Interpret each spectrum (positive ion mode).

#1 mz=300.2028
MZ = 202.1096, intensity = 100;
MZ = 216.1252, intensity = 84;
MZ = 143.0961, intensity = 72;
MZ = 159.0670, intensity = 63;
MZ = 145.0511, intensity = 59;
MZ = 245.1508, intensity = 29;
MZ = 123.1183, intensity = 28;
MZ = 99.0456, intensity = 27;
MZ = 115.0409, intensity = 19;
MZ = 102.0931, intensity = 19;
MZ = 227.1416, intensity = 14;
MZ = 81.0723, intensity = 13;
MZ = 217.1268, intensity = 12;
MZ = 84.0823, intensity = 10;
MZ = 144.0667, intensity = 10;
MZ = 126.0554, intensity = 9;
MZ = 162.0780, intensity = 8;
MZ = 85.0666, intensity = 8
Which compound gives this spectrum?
By mass alone: 123.1183 C9H15+, 102.0931 C5H12NO+, 85.0666 C5H9O+, 84.0823 C5H10N+. Formula: undetermined. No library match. tR 173 s.

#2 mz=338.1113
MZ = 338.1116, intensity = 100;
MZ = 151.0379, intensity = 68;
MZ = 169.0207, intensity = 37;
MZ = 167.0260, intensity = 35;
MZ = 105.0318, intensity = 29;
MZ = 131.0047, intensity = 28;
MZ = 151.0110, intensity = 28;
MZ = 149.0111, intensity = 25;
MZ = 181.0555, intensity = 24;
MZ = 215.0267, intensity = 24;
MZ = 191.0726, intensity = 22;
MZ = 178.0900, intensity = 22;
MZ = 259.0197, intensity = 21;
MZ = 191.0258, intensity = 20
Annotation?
Tentative composition C18H18NaO5+. What was isolated is the M+1 isotope of that ion. tR 194 s.

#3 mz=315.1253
MZ = 149.0610, intensity = 100, ann = C9H9O2+ (C9H10O3 lost);
MZ = 105.0348, intensity = 36, ann = C7H5O+;
MZ = 102.0924, intensity = 13;
MZ = 150.0641, intensity = 8;
MZ = 123.1177, intensity = 6
What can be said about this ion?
[M+H]+ of C18H18O5; probably Diethylene glycol dibenzoate, O=C(OCCOCCOC(=O)c1ccccc1)c1ccccc1 or a near isomer. (p = 0.88). tR 139 s.
Chance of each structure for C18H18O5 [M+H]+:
Diethylene glycol dibenzoate, O=C(OCCOCCOC(=O)c1ccccc1)c1ccccc1 0.48
other 0.52

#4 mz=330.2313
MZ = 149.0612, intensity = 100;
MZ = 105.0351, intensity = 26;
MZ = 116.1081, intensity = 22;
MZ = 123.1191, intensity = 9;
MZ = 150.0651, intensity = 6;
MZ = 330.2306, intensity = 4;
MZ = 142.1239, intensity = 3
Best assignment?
Formula candidates: C16H33N3O2P+ (score 0.18, explains 79%); C17H32NO5+ (score 0.11, explains 77%). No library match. tR 175 s.

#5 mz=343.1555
MZ = 105.0345, intensity = 100, ann = C7H5O+;
MZ = 163.0765, intensity = 81, ann = C10H11O2+ (C10H12O3 lost);
MZ = 185.0831, intensity = 31, ann = C9H13O4+ (C11H10O lost);
MZ = 153.0560, intensity = 22, ann = C8H9O3+ (C12H14O2 lost);
MZ = 164.0793, intensity = 9;
MZ = 181.0501, intensity = 6, ann = C9H9O4+ (C11H14O lost);
MZ = 154.0623, intensity = 6;
MZ = 106.0374, intensity = 6;
MZ = 125.0594, intensity = 5, ann = C7H9O2+;
MZ = 170.0616, intensity = 3;
MZ = 215.0240, intensity = 3;
MZ = 149.0598, intensity = 3;
MZ = 131.0071, intensity = 3;
MZ = 285.0631, intensity = 3
Which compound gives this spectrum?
[M+H]+ of C20H22O5; best candidate, uncertain: Di(propylene glycol) dibenzoate, CC(COCC(C)OC(=O)c1ccccc1)OC(=O)c1ccccc1. Likely class: Benzene and substituted derivatives. (p = 0.58). tR 137 s.
Chance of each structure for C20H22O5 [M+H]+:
Di(propylene glycol) dibenzoate, CC(COCC(C)OC(=O)c1ccccc1)OC(=O)c1ccccc1 0.58
2-(2-benzoyloxypropoxy)propyl benzoate, CC(COC(=O)c1ccccc1)OCC(C)OC(=O)c1ccccc1 0.11
3-(3-benzoyloxypropoxy)propyl benzoate, O=C(OCCCOCCCOC(=O)c1ccccc1)c1ccccc1 0.10
2-(1-benzoyloxypropan-2-yloxy)propyl benzoate, CC(COC(=O)c1ccccc1)OC(C)COC(=O)c1ccccc1 0.09
other 0.12

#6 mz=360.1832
MZ = 163.0772, intensity = 100, ann = C10H11O2+ (C10H15NO3 lost);
MZ = 105.0346, intensity = 70, ann = C7H5O+;
MZ = 86.0984, intensity = 12;
MZ = 164.0803, intensity = 11;
MZ = 166.1251, intensity = 7;
MZ = 146.1195, intensity = 6;
MZ = 106.0392, intensity = 5;
MZ = 184.1323, intensity = 4;
MZ = 212.1036, intensity = 4
Best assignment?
[M+NH4]+ of C20H22O5; best candidate, uncertain: Di(propylene glycol) dibenzoate, CC(COCC(C)OC(=O)c1ccccc1)OC(=O)c1ccccc1. Likely class: Benzene and substituted derivatives. (p = 0.62). tR 167 s.
Chance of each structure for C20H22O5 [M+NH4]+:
Di(propylene glycol) dibenzoate, CC(COCC(C)OC(=O)c1ccccc1)OC(=O)c1ccccc1 0.62
2-(2-benzoyloxypropoxy)propyl benzoate, CC(COC(=O)c1ccccc1)OCC(C)OC(=O)c1ccccc1 0.14
2-(1-benzoyloxypropan-2-yloxy)propyl benzoate, CC(COC(=O)c1ccccc1)OC(C)COC(=O)c1ccccc1 0.06
3-(3-benzoyloxypropoxy)propyl benzoate, O=C(OCCCOCCCOC(=O)c1ccccc1)c1ccccc1 0.04
other 0.14

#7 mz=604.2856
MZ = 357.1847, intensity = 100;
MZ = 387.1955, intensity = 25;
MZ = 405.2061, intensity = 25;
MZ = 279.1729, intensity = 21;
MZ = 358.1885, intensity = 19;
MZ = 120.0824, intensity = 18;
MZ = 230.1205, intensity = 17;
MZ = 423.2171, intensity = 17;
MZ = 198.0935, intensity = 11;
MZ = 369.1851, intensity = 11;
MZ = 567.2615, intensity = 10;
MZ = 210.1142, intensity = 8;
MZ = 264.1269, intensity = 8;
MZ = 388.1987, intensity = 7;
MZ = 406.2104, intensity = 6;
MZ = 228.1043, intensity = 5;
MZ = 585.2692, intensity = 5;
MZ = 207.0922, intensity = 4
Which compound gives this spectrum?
Formula candidates: C28H47NO11P+ (score 0.34, explains 100%). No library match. tR 184 s.

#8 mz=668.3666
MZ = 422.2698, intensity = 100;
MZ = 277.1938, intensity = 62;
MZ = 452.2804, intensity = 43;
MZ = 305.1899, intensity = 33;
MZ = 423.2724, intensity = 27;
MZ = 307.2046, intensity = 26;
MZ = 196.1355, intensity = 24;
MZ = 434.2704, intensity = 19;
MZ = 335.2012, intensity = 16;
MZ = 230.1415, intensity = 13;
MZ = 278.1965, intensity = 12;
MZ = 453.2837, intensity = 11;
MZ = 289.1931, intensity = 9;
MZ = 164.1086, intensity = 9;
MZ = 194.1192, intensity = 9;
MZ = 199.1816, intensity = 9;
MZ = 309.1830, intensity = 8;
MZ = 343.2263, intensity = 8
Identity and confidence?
Formula candidates: C34H54NO12+ (score 0.58, explains 97%); C41H50NO7+ (score 0.19, explains 97%). Assuming C34H54NO12+: main product ions: 434.2704 C21H40NO8+, 343.2263 C22H31O3+, 335.2012 C23H27O2+, 309.1830 C21H25O2+, 307.2046 C22H27O+, 305.1899 C22H25O+, 289.1931 C22H25+, 277.1938 C21H25+, 230.1415 C11H20NO4+, 196.1355 C11H18NO2+, 194.1192 C11H16NO2+, 164.1086 C10H14NO+. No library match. tR 183 s.

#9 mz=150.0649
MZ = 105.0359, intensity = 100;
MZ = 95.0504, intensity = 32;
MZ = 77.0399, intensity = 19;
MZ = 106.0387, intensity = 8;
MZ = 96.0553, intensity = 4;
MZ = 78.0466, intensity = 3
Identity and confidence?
Tentative composition C7H8N3O+. This scan alone may not settle the call. Some main peaks are unassigned, so the spectrum may be mixed. tR 174 s.

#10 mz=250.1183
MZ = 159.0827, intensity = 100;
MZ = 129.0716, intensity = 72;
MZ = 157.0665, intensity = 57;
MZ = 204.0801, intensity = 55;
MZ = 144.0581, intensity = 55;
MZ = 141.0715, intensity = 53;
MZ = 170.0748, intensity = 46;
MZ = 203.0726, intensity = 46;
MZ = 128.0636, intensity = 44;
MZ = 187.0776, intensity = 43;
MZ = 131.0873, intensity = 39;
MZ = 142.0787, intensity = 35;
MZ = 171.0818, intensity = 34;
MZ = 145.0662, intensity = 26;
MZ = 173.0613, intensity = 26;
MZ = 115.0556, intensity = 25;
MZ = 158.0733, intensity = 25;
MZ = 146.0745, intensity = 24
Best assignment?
Tentative composition C14H17O4+. What was isolated is the M+1 isotope of that ion. (p = 0.83). tR 188 s.

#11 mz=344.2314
MZ = 89.0613, intensity = 100, ann = C4H9O2+;
MZ = 133.0877, intensity = 78, ann = C6H13O3+;
MZ = 177.1145, intensity = 21;
MZ = 163.0769, intensity = 18, ann = C10H11O2+ (C4H23NO6 lost);
MZ = 105.0349, intensity = 16, ann = C7H5O+;
MZ = 327.2054, intensity = 11, ann = C14H31O8+ (NH3 lost);
MZ = 283.1785, intensity = 5, ann = C12H27O7+ (C2H7NO lost);
MZ = 107.0715, intensity = 4;
MZ = 134.0909, intensity = 4;
MZ = 90.0656, intensity = 4
What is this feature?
Composition C14H34NO8+; not identified further. Likely class: Organooxygen compounds. This scan alone may not settle the call. (p = 0.97). tR 157 s.

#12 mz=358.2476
MZ = 163.0773, intensity = 100, ann = C10H11O2+ (C5H25NO6 lost);
MZ = 103.0770, intensity = 89, ann = C5H11O2+;
MZ = 105.0348, intensity = 57, ann = C7H5O+;
MZ = 89.0608, intensity = 55, ann = C4H9O2+;
MZ = 133.0874, intensity = 42, ann = C6H13O3+;
MZ = 147.1030, intensity = 22, ann = C7H15O3+;
MZ = 177.1144, intensity = 16;
MZ = 341.2176, intensity = 13, ann = C15H33O8+ (NH3 lost);
MZ = 167.0720, intensity = 11, ann = C9H11O3+ (C6H25NO5 lost);
MZ = 249.0686, intensity = 9;
MZ = 164.0814, intensity = 8;
MZ = 106.0383, intensity = 6;
MZ = 137.0602, intensity = 5, ann = C8H9O2+;
MZ = 231.0567, intensity = 5;
MZ = 193.0849, intensity = 4, ann = C11H13O3+ (C4H23NO5 lost);
MZ = 128.1122, intensity = 4;
MZ = 161.0616, intensity = 4;
MZ = 198.1169, intensity = 3
Which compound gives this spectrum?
[M+NH4]+ of C15H32O8; best candidate, uncertain: COCCOCCOCCOCCOCCOCCOCCO. This scan alone may not settle the call. (p = 0.60). tR 181 s.
Chance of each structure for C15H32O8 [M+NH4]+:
COCCOCCOCCOCCOCCOCCOCCO 0.60
other 0.40

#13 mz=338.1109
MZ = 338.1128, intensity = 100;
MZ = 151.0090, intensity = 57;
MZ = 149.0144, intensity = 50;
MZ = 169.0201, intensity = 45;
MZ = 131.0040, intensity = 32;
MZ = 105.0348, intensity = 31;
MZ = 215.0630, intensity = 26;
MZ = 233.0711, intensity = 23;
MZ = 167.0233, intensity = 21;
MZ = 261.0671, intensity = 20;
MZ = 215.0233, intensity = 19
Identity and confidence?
Tentative composition C18H18NaO5+. What was isolated is the M+1 isotope of that ion. tR 162 s.

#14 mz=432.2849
MZ = 133.0877, intensity = 100, ann = C6H13O3+;
MZ = 89.0614, intensity = 93, ann = C4H9O2+;
MZ = 177.1140, intensity = 30, ann = C8H17O4+;
MZ = 415.2580, intensity = 14, ann = C18H39O10+ (NH3 lost);
MZ = 134.0908, intensity = 7;
MZ = 221.1394, intensity = 6, ann = C10H21O5+;
MZ = 87.0458, intensity = 5, ann = C4H7O2+;
MZ = 90.0649, intensity = 4;
MZ = 107.0713, intensity = 3
What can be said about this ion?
[M+NH4]+ of C18H38O10, probably Nonaethylene glycol, OCCOCCOCCOCCOCCOCCOCCOCCOCCO. Likely class: Organooxygen compounds. (p = 0.88). tR 180 s.
Chance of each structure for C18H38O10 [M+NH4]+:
Nonaethylene glycol, OCCOCCOCCOCCOCCOCCOCCOCCOCCO 0.88
other 0.12

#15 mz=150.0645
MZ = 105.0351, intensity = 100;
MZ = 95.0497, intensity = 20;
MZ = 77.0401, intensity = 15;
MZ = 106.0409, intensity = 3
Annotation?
Tentative composition C7H8N3O+. This scan alone may not settle the call. Some main peaks are unassigned, so the spectrum may be mixed. tR 136 s.

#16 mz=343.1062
MZ = 181.0517, intensity = 100, ann = C9H9O4+ (C6H10O5 lost);
MZ = 105.0354, intensity = 40, ann = C7H5O+;
MZ = 163.0775, intensity = 37, ann = C10H11O2+ (C5H8O7 lost);
MZ = 140.0488, intensity = 12;
MZ = 153.0558, intensity = 7, ann = C8H9O3+ (C7H10O6 lost);
MZ = 182.0567, intensity = 6;
MZ = 171.0658, intensity = 4, ann = C8H11O4+ (C7H8O5 lost);
MZ = 106.0400, intensity = 4;
MZ = 155.0725, intensity = 4;
MZ = 164.0811, intensity = 4;
MZ = 95.0511, intensity = 3;
MZ = 97.0299, intensity = 3
Best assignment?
Tentatively COc1cc(C(=O)OCC2OC(O)C(O)C(O)C2O)cc(OC)c1O or a related isomer (C15H20O10, [M+H-H2O]+). (p = 0.51). tR 199 s.
Chance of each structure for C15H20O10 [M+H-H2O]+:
COc1cc(C(=O)OCC2OC(O)C(O)C(O)C2O)cc(OC)c1O 0.30
Benzoic acid + 1O, 2MeO, O-Hex, COc1cc(C(=O)OC2OC(CO)C(O)C(O)C2O)cc(OC)c1O 0.08
COc1cc(C(=O)OC2C(O)OC(CO)C(O)C2O)cc(OC)c1O 0.05
COc1cc(C(=O)OC2C(O)C(O)OC(CO)C2O)cc(OC)c1O (in silico) 0.04
other 0.53

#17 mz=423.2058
MZ = 167.0722, intensity = 100, ann = C9H11O3+;
MZ = 249.1149, intensity = 16, ann = C14H17O4+ (C8H14O4 lost);
MZ = 168.0771, intensity = 15;
MZ = 423.2052, intensity = 11, ann = C22H31O8+ precursor;
MZ = 181.0515, intensity = 8, ann = C9H9O4+;
MZ = 193.0880, intensity = 8, ann = C11H13O3+;
MZ = 219.1057, intensity = 7;
MZ = 201.0940, intensity = 6;
MZ = 161.0609, intensity = 5, ann = C10H9O2+;
MZ = 175.0788, intensity = 5;
MZ = 163.0730, intensity = 5;
MZ = 421.1873, intensity = 5;
MZ = 159.0821, intensity = 5, ann = C11H11O+;
MZ = 237.1139, intensity = 4, ann = C13H17O4+ (C9H14O4 lost);
MZ = 187.0774, intensity = 4;
MZ = 189.0920, intensity = 4;
MZ = 169.0751, intensity = 4;
MZ = 181.0898, intensity = 3
Annotation?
Ion C22H31O8+, likely [M+H]+ of C22H30O8; structure open. This scan alone may not settle the call. (p = 0.88). tR 197 s.
Chance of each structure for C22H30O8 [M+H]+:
5,5'-Dimethoxysecoisolariciresinol, COc1cc(CC(CO)C(CO)Cc2cc(OC)c(O)c(OC)c2)cc(OC)c1O 0.46
COc1cc(CC(O)C(O)CC(O)CCc2cc(OC)c(O)c(OC)c2)ccc1O 0.03
other 0.51

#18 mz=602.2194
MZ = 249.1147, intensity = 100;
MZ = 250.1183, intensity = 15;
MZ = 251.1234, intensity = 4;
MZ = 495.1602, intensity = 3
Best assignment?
Tentative composition C29H33N5NaO8+. This ion alone may not settle the call. (p = 0.85). tR 189 s.

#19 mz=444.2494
MZ = 199.1102, intensity = 100;
MZ = 171.1140, intensity = 78, ann = C8H15N2O2+;
MZ = 114.0933, intensity = 45, ann = C6H12NO+;
MZ = 143.1189, intensity = 35, ann = C7H15N2O+;
MZ = 181.0999, intensity = 22, ann = C14H13+;
MZ = 133.0614, intensity = 22, ann = C4H9N2O3+;
MZ = 86.0977, intensity = 21, ann = C5H12N+;
MZ = 200.1125, intensity = 14;
MZ = 233.0816, intensity = 13;
MZ = 185.1298, intensity = 12, ann = C9H17N2O2+;
MZ = 153.1044, intensity = 10, ann = C8H13N2O+;
MZ = 144.1250, intensity = 10;
MZ = 125.1085, intensity = 9, ann = C7H13N2+;
MZ = 172.1171, intensity = 7;
MZ = 72.0826, intensity = 5, ann = C4H10N+;
MZ = 213.1230, intensity = 4;
MZ = 284.2036, intensity = 4;
MZ = 246.1500, intensity = 4
Annotation?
Tentative composition C19H34N5O7+. This scan alone may not settle the call. (p = 0.72). tR 161 s.

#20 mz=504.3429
MZ = 133.0880, intensity = 100, ann = C6H13O3+;
MZ = 277.1932, intensity = 79, ann = C21H25+;
MZ = 230.1424, intensity = 63;
MZ = 89.0616, intensity = 53, ann = C4H9O2+;
MZ = 177.1139, intensity = 47, ann = C8H17O4+;
MZ = 459.2863, intensity = 47, ann = C20H43O11+ (C2H7N lost);
MZ = 504.3414, intensity = 34, ann = C22H50NO11+ precursor;
MZ = 212.1309, intensity = 33, ann = C11H18NO3+;
MZ = 325.2163, intensity = 32;
MZ = 422.2709, intensity = 32, ann = C20H40NO8+ (C2H10O3 lost);
MZ = 164.1096, intensity = 27;
MZ = 307.2035, intensity = 24;
MZ = 452.2800, intensity = 18;
MZ = 305.1873, intensity = 17;
MZ = 248.1492, intensity = 14, ann = C11H22NO5+;
MZ = 249.1136, intensity = 14, ann = C14H17O4+;
MZ = 309.1843, intensity = 13;
MZ = 199.1813, intensity = 12
Best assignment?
Composition C22H50NO11+; not identified further. Likely class: Organooxygen compounds. This scan alone may not settle the call. (p = 0.91). tR 187 s.

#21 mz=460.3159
MZ = 133.0873, intensity = 100, ann = C6H13O3+;
MZ = 247.0874, intensity = 74;
MZ = 177.1150, intensity = 48;
MZ = 89.0614, intensity = 41, ann = C4H9O2+;
MZ = 305.0932, intensity = 41;
MZ = 415.2576, intensity = 37, ann = C18H39O10+ (C2H7N lost);
MZ = 229.0785, intensity = 32;
MZ = 231.0546, intensity = 23;
MZ = 287.0822, intensity = 18;
MZ = 249.0674, intensity = 16;
MZ = 458.1914, intensity = 13;
MZ = 460.3174, intensity = 12, ann = C20H46NO10+ precursor;
MZ = 440.1744, intensity = 11;
MZ = 416.2610, intensity = 10;
MZ = 227.1084, intensity = 9, ann = C15H15O2+;
MZ = 211.0640, intensity = 9;
MZ = 371.2320, intensity = 7;
MZ = 134.0894, intensity = 6
Best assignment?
Tentative composition C20H46NO10+. Likely class: Organooxygen compounds. This scan alone may not settle the call. (p = 0.74). tR 179 s.

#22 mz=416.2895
MZ = 133.0869, intensity = 100, ann = C6H13O3+;
MZ = 89.0608, intensity = 59, ann = C4H9O2+;
MZ = 177.1136, intensity = 38, ann = C8H17O4+;
MZ = 371.2308, intensity = 30, ann = C16H35O9+ (C2H7N lost);
MZ = 239.1502, intensity = 11, ann = C10H23O6+ (C8H19NO3 lost);
MZ = 134.0907, intensity = 10;
MZ = 416.2914, intensity = 10;
MZ = 149.0609, intensity = 9, ann = C9H9O2+;
MZ = 221.1418, intensity = 7;
MZ = 86.0991, intensity = 7;
MZ = 283.1858, intensity = 7;
MZ = 372.2304, intensity = 6;
MZ = 265.1660, intensity = 5;
MZ = 175.0904, intensity = 5;
MZ = 203.0829, intensity = 5
What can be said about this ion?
Ion C18H42NO9+, likely [M+NH4]+ of C18H38O9; structure open. Likely class: Organooxygen compounds. (p = 0.82). tR 171 s.
Chance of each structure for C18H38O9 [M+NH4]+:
3,6,9,12,15,18,21,24-octaoxahexacosan-1-ol, CCOCCOCCOCCOCCOCCOCCOCCOCCO 0.41
other 0.59

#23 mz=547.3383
MZ = 133.0876, intensity = 100, ann = C6H13O3+;
MZ = 89.0613, intensity = 87, ann = C4H9O2+;
MZ = 337.1080, intensity = 36;
MZ = 177.1141, intensity = 35, ann = C8H17O4+;
MZ = 87.0459, intensity = 11, ann = C4H7O2+;
MZ = 338.1114, intensity = 7;
MZ = 233.0802, intensity = 6, ann = C13H13O4+;
MZ = 131.0716, intensity = 6, ann = C6H11O3+;
MZ = 134.0916, intensity = 5;
MZ = 90.0649, intensity = 5;
MZ = 181.0511, intensity = 4, ann = C9H9O4+;
MZ = 285.1324, intensity = 4, ann = C14H21O6+;
MZ = 221.1383, intensity = 4;
MZ = 178.1173, intensity = 3;
MZ = 175.1000, intensity = 3
Annotation?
[M+H]+ of C24H50O13, probably dodecaethylene glycol, OCCOCCOCCOCCOCCOCCOCCOCCOCCOCCOCCOCCO. Likely class: Organooxygen compounds. (p = 0.78). tR 198 s.
Chance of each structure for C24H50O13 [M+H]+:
dodecaethylene glycol, OCCOCCOCCOCCOCCOCCOCCOCCOCCOCCOCCOCCO 0.78
other 0.22

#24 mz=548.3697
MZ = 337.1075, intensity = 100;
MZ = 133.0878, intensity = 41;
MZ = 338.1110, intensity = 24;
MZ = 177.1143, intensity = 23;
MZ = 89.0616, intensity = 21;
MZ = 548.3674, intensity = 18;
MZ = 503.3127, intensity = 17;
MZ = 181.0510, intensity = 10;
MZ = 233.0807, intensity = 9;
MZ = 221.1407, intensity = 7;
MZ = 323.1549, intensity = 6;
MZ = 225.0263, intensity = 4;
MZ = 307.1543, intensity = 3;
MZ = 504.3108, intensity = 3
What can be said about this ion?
Tentative composition C24H54NO12+. This scan alone may not settle the call. Some main peaks are unassigned, so the spectrum may be mixed. tR 193 s.

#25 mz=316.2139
MZ = 149.0609, intensity = 100, ann = C9H9O2+ (C7H21NO3 lost);
MZ = 102.0928, intensity = 44, ann = C5H12NO+;
MZ = 105.0347, intensity = 37, ann = C7H5O+;
MZ = 123.1176, intensity = 18, ann = C9H15+ (C7H15NO5 lost);
MZ = 150.0636, intensity = 12;
MZ = 316.2142, intensity = 9, ann = C16H30NO5+ precursor;
MZ = 115.0395, intensity = 6, ann = C5H7O3+;
MZ = 128.1077, intensity = 5, ann = C7H14NO+ (C9H16O4 lost);
MZ = 81.0723, intensity = 5;
MZ = 103.0961, intensity = 4;
MZ = 106.0382, intensity = 4;
MZ = 84.0817, intensity = 3
Annotation?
Ion C16H30NO5+, likely [M+H]+ of C16H29NO5; structure open. This scan alone may not settle the call. (p = 0.81). tR 143 s.
Chance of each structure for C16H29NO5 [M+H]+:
COC(=O)CCC(=O)OCCN1C(C)(C)CC(O)CC1(C)C 0.09
CC1(C)CC(OC(=O)CCCC(=O)O)CC(C)(C)N1CCO (in silico) 0.03
other 0.88

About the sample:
Organism: Homo sapiens
MS platform: maXis
Preparation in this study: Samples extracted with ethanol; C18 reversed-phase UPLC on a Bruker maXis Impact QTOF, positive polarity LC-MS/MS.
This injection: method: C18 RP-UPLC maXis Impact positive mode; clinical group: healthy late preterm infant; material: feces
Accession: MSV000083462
